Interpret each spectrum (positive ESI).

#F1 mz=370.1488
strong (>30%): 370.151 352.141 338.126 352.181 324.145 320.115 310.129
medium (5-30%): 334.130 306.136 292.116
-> Tentative composition C17H24NO8+. This ion alone may not settle the call. Observed at 205 s.

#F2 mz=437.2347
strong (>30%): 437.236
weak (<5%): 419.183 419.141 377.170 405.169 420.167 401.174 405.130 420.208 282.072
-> Ion formula C18H38NaO10+; adduct and structure open. This ion alone may not settle the call. Observed at 207 s.

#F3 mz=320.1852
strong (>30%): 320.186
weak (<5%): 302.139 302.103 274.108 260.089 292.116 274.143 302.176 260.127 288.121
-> Ion formula C18H26NO4+; adduct and structure open. This ion alone may not settle the call. Observed at 208 s.

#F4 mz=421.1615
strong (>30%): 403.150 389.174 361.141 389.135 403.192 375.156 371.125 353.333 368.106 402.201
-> Ion C23H26NaO6+, likely [M+Na]+ of C23H26O6; structure open. Observed at 210 s.

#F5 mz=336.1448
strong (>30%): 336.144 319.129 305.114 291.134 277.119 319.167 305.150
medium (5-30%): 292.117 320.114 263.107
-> Likely metal adduct ion. Observed at 211 s.

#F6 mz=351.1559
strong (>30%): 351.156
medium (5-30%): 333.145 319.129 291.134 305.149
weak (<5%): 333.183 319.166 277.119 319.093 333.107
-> Likely metal adduct ion. Observed at 211 s.

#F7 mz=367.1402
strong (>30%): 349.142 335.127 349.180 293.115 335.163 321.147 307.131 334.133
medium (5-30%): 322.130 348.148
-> Likely metal adduct ion. Observed at 215 s.

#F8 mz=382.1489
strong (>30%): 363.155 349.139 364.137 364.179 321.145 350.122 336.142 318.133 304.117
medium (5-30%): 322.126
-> Tentative composition C18H24NO8+. This ion alone may not settle the call. Observed at 216 s.

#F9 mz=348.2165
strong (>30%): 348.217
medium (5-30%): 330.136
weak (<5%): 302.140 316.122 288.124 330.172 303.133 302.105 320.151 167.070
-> Tentative composition C20H30NO4+. Observed at 217 s.

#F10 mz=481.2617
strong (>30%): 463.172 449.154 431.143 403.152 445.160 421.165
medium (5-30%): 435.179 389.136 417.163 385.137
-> Tentative composition C20H42NaO11+. This ion alone may not settle the call. Observed at 220 s.

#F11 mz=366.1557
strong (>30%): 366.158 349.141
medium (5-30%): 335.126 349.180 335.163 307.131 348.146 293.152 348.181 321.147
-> Reads as calcium adduct ion (CaC15H29NO5Na+). Observed at 225 s.

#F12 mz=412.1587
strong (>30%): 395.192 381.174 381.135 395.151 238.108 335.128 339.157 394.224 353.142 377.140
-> Formula: undetermined. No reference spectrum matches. Observed at 227 s.

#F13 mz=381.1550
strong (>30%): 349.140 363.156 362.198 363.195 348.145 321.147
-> Tentative composition C19H25O8+. This scan alone may not settle the call. Observed at 233 s.

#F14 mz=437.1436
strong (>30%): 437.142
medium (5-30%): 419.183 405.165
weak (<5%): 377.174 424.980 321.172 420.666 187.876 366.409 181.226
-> Tentative composition C21H25O10+. This scan alone may not settle the call. Observed at 234 s.

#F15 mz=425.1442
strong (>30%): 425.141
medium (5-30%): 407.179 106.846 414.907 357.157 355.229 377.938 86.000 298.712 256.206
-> Tentative composition C20H25O10+. This scan alone may not settle the call. Observed at 236 s.

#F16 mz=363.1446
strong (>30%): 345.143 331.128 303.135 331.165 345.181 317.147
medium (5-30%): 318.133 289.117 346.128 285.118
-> Formula: undetermined. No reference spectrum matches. Observed at 244 s.

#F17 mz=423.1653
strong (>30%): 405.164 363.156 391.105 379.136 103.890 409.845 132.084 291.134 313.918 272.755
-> Tentative composition C21H27O9+. This scan alone may not settle the call. Observed at 247 s.

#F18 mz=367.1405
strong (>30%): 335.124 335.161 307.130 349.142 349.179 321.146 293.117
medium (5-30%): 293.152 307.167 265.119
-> Likely metal adduct ion. Observed at 251 s.

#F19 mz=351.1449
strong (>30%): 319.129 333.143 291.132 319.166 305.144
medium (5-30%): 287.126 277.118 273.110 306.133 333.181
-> Formula: undetermined. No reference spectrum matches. Observed at 253 s.

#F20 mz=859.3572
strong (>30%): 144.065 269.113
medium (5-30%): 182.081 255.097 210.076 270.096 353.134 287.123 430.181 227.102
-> Tentative composition C36H55N6O18+. Observed at 259 s.
Peaks:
- 144.065 C6H10NO3+
- 182.081 C9H12NO3+
- 227.102 C10H15N2O4+
- 270.096 C12H16NO6+
- 430.181 C18H28N3O9+

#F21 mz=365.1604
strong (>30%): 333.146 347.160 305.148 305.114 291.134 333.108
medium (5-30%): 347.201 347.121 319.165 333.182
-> Likely metal adduct ion. Observed at 260 s.

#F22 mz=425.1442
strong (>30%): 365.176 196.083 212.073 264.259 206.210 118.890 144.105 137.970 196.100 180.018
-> Tentative composition C20H25O10+. This scan alone may not settle the call. Observed at 260 s.

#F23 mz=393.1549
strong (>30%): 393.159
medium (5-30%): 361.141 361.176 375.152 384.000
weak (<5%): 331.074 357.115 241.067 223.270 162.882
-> Ion formula C20H25O8+; adduct and structure open. This scan alone may not settle the call. Observed at 261 s.

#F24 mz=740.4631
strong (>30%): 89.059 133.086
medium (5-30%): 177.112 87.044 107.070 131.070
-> [M+NH4]+ of C32H66O17, probably HO-PEG16-OH, OCCOCCOCCOCCOCCOCCOCCOCCOCCOCCOCCOCCOCCOCCOCCOCCO. Class: Organooxygen compounds. Observed at 266 s.
Peaks:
- 87.044 C4H7O2+
- 89.059 C4H9O2+
- 107.070 C4H11O3+
- 131.070 C6H11O3+
- 133.086 C6H13O3+
- 177.112 C8H17O4+
Chance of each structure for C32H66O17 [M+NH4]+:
- HO-PEG16-OH, OCCOCCOCCOCCOCCOCCOCCOCCOCCOCCOCCOCCOCCOCCOCCOCCO (84%)
- not listed (16%)

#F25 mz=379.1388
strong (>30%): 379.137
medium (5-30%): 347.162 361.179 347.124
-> Tentative composition C19H23O8+. This scan alone may not settle the call. Observed at 271 s.

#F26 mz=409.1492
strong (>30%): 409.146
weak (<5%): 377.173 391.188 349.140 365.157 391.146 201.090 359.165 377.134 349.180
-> Ion formula C20H25O9+; adduct and structure open. This scan alone may not settle the call. Observed at 274 s.

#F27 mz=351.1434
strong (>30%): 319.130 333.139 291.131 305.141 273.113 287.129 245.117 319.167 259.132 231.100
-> Ion formula C18H23O7+; adduct and structure open. This scan alone may not settle the call. Observed at 275 s.

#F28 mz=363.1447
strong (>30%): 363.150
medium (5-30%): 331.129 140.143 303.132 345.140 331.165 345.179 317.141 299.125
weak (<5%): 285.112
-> Tentative composition C19H23O7+. This scan alone may not settle the call. Observed at 283 s.

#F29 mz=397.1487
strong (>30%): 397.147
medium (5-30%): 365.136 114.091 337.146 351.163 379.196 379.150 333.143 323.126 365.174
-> Ion formula C19H25O9+; adduct and structure open. This scan alone may not settle the call. Observed at 289 s.

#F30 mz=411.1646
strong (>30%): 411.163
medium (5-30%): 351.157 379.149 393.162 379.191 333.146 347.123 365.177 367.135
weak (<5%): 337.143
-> Tentative composition C20H27O9+. This scan alone may not settle the call. Observed at 289 s.

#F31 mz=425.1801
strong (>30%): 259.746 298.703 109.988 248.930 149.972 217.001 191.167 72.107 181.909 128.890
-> Tentative composition C21H29O9+. This scan alone may not settle the call. Observed at 293 s.

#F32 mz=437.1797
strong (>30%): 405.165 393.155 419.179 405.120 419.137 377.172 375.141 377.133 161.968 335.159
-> Tentative composition C22H29O9+. This scan alone may not settle the call. Observed at 296 s.

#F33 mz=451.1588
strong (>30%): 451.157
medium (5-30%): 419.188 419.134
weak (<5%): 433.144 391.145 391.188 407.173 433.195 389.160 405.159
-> Tentative composition C22H27O10+. This scan alone may not settle the call. Observed at 299 s.

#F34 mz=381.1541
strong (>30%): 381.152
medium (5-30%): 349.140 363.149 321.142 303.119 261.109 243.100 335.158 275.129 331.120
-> Ion formula C19H25O8+; adduct and structure open. This scan alone may not settle the call. Observed at 308 s.

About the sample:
Source given for the study: environmental samples
Instrument: Q Exactive
Sample metadata: material: deep seawater dissolved organic matter; setting: California Current Ecosystem, deep water (>500 m)
Dataset: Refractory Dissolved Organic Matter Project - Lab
Tags: dissolved organic matter
Repository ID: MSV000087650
